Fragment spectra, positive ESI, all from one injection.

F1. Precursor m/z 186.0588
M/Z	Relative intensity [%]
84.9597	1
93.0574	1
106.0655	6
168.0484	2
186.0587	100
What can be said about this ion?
Best ion formula, uncertain: C8H12NO2S+. This spectrum alone may not be enough to confirm it. Retention 41 s. Energy setting: 30.
Peak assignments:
93.0574 C6H7N+•
106.0655 C7H8N+ (CH4O2S lost)
168.0484 C8H10NOS+ (H2O lost)
186.0587 C8H12NO2S+ precursor

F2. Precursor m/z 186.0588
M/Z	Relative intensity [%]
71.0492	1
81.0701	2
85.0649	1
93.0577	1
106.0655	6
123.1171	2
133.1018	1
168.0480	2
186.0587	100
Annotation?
Best ion formula, uncertain: C8H12NO2S+. This spectrum alone may not be enough to confirm it. Retention 28 s. Energy setting: 30.
Peak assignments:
71.0492 C4H7O+
81.0701 C6H9+
85.0649 C5H9O+
93.0577 C6H7N+•
106.0655 C7H8N+ (CH4O2S lost)
168.0480 C8H10NOS+ (H2O lost)
186.0587 C8H12NO2S+ precursor

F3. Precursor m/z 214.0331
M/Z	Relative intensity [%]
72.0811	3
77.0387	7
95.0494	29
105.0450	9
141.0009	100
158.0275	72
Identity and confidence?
Unknown. The spectrum may be mixed. Retention 40 s. Energy setting: 30.

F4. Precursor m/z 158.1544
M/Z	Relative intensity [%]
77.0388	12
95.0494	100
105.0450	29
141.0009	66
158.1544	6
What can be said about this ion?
Best ion formula, uncertain: C9H20NO+. This scan alone may not settle the call. Much of the strong signal is not assigned to this ion. The spectrum may be mixed. Retention 41 s. Energy setting: 30.

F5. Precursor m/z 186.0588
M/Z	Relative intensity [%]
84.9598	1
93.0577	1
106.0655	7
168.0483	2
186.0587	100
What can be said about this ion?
Best ion formula, uncertain: C8H12NO2S+. This spectrum alone may not be enough to confirm it. Retention 36 s. Energy setting: 30.
Peak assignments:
93.0577 C6H7N+•
106.0655 C7H8N+ (CH4O2S lost)
168.0483 C8H10NOS+ (H2O lost)
186.0587 C8H12NO2S+ precursor

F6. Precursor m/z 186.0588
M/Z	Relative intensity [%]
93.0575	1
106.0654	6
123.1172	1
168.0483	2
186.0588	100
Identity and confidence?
Best ion formula, uncertain: C8H12NO2S+. This spectrum alone may not be enough to confirm it. Retention 26 s. Energy setting: 30.
Peak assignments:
93.0575 C6H7N+•
106.0654 C7H8N+ (CH4O2S lost)
168.0483 C8H10NOS+ (H2O lost)
186.0588 C8H12NO2S+ precursor

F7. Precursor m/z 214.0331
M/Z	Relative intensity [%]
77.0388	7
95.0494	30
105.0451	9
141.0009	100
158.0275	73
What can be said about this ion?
Not annotated. The spectrum may be mixed. Retention 36 s. Energy setting: 30.

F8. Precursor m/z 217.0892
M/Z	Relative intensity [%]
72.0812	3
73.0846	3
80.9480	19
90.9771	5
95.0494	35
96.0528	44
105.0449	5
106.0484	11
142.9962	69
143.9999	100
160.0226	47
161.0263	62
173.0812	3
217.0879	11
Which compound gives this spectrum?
Losses from the precursor: C4H8 to 161.0263. Fragments with one fitting formula: 95.0494 C6H7O+. Retention 38 s. Energy setting: 30.

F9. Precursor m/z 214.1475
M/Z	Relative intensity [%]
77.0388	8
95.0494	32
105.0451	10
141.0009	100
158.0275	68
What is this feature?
Unassigned. Retention 40 s. Energy setting: 30.

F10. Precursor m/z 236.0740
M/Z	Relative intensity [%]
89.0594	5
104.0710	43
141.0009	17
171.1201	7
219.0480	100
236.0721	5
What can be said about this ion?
Best ion formula, uncertain: C12H14NO2S+. Another ion of the same compound would help confirm this. Retention 35 s. Energy setting: 30.
Peak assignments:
141.0009 C6H5O2S+ (C6H9N lost)
219.0480 C12H11O2S+ (NH3 lost)
236.0721 C12H14NO2S+ precursor

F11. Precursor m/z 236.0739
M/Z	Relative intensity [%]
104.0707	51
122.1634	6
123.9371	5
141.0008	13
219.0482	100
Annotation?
Losses from the precursor: NH3 to 219.0482. Fragments with one fitting formula: 104.0707 C4H10NO2+. Retention 40 s. Energy setting: 30.

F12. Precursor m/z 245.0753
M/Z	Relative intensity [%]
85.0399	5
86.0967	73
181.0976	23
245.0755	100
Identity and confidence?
Composition C7H14N2NaO6+; not identified further. This scan alone may not settle the call. The spectrum may be mixed. Retention 25 s. Energy setting: 30.
Peak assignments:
85.0399 C3H5N2O+
86.0967 C5H12N+
245.0755 C7H14N2NaO6+ precursor

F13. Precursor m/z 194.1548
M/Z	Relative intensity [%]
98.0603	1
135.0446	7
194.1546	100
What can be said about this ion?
Best ion formula, uncertain: C12H20NO+. Another ion of the same compound would help confirm this. Retention 35 s. Energy setting: 30.

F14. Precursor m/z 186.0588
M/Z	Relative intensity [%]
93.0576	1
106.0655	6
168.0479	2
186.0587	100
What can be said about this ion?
Best ion formula, uncertain: C8H12NO2S+. This spectrum alone may not be enough to confirm it. Retention 39 s. Energy setting: 30.
Peak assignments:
93.0576 C6H7N+•
106.0655 C7H8N+ (CH4O2S lost)
168.0479 C8H10NOS+ (H2O lost)
186.0587 C8H12NO2S+ precursor

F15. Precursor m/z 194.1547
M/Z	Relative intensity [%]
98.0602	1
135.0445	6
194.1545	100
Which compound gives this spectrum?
Composition C12H20NO+; not identified further. Another ion of the same compound would help confirm this. Retention 40 s. Energy setting: 30.

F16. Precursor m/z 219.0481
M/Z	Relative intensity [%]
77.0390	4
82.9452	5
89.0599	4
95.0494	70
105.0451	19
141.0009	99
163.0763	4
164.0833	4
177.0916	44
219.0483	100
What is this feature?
[M+H]+ of C12H10O2S; best candidate, uncertain: Diphenylsulfone, O=S(=O)(c1ccccc1)c1ccccc1. This spectrum alone may not be enough to confirm it. Retention 38 s. Energy setting: 30.
Possible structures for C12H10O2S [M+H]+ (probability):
Diphenylsulfone, O=S(=O)(c1ccccc1)c1ccccc1, p=0.64
other, p=0.36
Peak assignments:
77.0390 C6H5+
95.0494 C6H7O+
141.0009 C6H5O2S+ (C6H6 lost)
219.0483 C12H11O2S+ precursor

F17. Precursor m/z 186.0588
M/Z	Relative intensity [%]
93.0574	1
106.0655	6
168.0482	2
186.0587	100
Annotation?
Best ion formula, uncertain: C8H12NO2S+. This spectrum alone may not be enough to confirm it. Retention 31 s. Energy setting: 30.
Peak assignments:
93.0574 C6H7N+•
106.0655 C7H8N+ (CH4O2S lost)
168.0482 C8H10NOS+ (H2O lost)
186.0587 C8H12NO2S+ precursor

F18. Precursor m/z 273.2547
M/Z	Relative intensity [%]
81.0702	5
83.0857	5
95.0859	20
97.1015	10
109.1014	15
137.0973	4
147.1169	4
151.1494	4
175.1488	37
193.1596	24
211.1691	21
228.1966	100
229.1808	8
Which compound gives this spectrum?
Ranked ion formulas (unconfirmed): C15H33N2O2+ (score 0.52, explains 55%). The first would be C15H32N2O2 as [M+H]+. Assuming C15H33N2O2+: main product ions: 228.1966 C13H26NO2+, 109.1014 C8H13+, 97.1015 C7H13+, 95.0859 C7H11+, 83.0857 C6H11+, 81.0702 C6H9+. Losses from the precursor: C2H7N to 228.1966. Retention 32 s. Energy setting: 30.

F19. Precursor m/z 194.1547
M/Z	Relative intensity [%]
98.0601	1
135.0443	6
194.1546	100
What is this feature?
Composition C12H20NO+; not identified further. Another ion of the same compound would help confirm this. Retention 37 s. Energy setting: 30.

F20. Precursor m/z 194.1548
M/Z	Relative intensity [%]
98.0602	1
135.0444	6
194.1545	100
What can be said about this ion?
Best ion formula, uncertain: C12H20NO+. Another ion of the same compound would help confirm this. Retention 29 s. Energy setting: 30.

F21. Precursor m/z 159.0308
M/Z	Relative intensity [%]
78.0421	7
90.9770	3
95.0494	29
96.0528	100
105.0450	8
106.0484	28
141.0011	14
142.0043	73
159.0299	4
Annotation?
Composition C6H8NO2S+; not identified further. The selected precursor is its M+1 isotope peak. Retention 41 s. Energy setting: 30.

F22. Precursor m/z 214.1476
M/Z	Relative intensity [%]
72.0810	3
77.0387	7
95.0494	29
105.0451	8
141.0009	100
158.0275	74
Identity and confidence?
No confident match or formula. The spectrum may be mixed. Retention 37 s. Energy setting: 30.

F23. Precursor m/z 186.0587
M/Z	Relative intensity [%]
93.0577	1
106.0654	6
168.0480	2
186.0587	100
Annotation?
Best ion formula, uncertain: C8H12NO2S+. This spectrum alone may not be enough to confirm it. Retention 33 s. Energy setting: 30.
Peak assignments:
93.0577 C6H7N+•
106.0654 C7H8N+ (CH4O2S lost)
168.0480 C8H10NOS+ (H2O lost)
186.0587 C8H12NO2S+ precursor

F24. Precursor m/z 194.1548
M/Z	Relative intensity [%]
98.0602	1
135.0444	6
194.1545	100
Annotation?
Best ion formula, uncertain: C12H20NO+. Another ion of the same compound would help confirm this. Retention 32 s. Energy setting: 30.

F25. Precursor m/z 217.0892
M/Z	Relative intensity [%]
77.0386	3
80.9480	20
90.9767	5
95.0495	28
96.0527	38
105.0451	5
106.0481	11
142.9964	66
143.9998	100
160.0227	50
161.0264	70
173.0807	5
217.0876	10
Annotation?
Losses from the precursor: C4H8 to 161.0264. Fragments with one fitting formula: 95.0495 C6H7O+. Retention 35 s. Energy setting: 30.

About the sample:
Species: Homo sapiens
Mass spectrometer: Thermo Q Exactive Plus Orbitrap
Material: jejunum lumen supernatant
Method: CSH, positive mode
Time: time point 2
Sample: factor: Time point 2
Data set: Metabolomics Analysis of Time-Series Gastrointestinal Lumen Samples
